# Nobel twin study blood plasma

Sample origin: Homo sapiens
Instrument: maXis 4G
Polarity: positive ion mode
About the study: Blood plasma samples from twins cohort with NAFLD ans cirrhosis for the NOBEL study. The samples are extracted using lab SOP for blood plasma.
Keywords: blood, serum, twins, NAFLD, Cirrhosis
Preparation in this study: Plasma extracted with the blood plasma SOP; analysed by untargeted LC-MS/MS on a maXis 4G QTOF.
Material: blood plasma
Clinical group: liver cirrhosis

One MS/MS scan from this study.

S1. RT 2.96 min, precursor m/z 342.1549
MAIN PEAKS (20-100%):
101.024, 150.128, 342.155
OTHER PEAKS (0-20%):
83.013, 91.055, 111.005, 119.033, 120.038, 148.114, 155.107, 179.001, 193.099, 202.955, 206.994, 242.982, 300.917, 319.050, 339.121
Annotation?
Tentative composition C16H24NO7+.
